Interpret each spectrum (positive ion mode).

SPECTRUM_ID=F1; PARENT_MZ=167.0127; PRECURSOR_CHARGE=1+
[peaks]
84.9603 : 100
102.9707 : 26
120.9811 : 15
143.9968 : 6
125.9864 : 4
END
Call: Reads as inorganic or metal-containing ion. RT 8.9 min.

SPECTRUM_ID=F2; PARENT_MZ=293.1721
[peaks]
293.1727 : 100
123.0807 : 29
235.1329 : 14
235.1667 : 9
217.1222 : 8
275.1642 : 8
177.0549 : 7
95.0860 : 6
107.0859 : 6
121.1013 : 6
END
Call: Ion C15H26NaO4+, likely [M+Na]+ of C15H26O4; structure open. Another ion of the same compound would help confirm this. RT 8.9 min.

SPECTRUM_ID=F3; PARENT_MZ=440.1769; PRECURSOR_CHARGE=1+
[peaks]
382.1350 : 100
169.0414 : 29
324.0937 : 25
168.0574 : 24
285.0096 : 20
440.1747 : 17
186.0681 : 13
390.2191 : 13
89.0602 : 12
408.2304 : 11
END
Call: Low-mass fragments fit 89.0602 C4H9O2+. RT 8.9 min.

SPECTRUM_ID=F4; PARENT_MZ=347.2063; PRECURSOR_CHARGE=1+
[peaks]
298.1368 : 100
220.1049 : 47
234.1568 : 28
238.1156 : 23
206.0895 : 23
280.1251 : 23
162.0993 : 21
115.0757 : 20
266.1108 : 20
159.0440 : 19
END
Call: The ion is C17H31O7+. A better scan would help confirm this. Much of the strong signal is not assigned to this ion. RT 9.0 min.

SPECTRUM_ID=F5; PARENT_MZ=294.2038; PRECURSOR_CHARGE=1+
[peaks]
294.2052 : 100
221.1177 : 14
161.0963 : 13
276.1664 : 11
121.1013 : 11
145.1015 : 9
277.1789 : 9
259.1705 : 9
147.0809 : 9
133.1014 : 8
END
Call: Precursor loses NH3 to 277.1789. Ion C15H29NNaO3+, likely [M+Na]+ of C15H29NO3; structure open. Another ion of the same compound would help confirm this. RT 8.9 min.

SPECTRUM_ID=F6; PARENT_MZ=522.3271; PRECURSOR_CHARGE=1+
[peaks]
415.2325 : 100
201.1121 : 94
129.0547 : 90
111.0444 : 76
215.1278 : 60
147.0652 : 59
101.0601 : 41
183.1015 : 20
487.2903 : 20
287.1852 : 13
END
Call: Precursor loses H2O + NH3 to 487.2903. Ion C25H48NO10+, likely [M+NH4]+ of C25H44O10; structure open. RT 8.9 min.

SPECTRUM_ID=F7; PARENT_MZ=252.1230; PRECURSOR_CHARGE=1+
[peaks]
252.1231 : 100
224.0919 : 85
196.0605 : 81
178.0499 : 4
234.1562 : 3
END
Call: Precursor loses C2H4 to 224.0919, C4H8 to 196.0605. Likely CCOC(=O)c1cc(C(=O)OCC)c(C)nc1C (C13H17NO4, [M+H]+). Class: Pyridines and derivatives. RT 9.0 min.
Possible structures for C13H17NO4 [M+H]+ (probability): CCOC(=O)c1cc(C(=O)OCC)c(C)nc1C 73% | diethyl 2-ethylpyridine-3,5-dicarboxylate, CCOC(=O)c1cnc(CC)c(C(=O)OCC)c1 8% | none of these 19%

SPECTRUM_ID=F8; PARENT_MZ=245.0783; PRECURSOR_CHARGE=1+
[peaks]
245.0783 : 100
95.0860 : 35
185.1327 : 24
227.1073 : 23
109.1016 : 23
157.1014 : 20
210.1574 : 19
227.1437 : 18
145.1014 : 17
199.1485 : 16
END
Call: Ion C12H14NaO4+, likely [M+Na]+ of C12H14O4; structure open. RT 8.9 min.

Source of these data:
Source given for the study: environmental samples
Instrument: Q Exactive
Study design: Dissolved organic matter was collected from seawater at reef and nearshore sites around Aruba to profile its chemistry by untargeted mass spectrometry. Reef and nearshore site types are compared, with extraction and analysis blanks included.
Depth (m): 10
Setting: reef
Method: C18 reverse phase, Q Exactive
Material: seawater dissolved organic matter
Extract: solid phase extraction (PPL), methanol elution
Dataset: DOM samples from Aruba 2019
Repository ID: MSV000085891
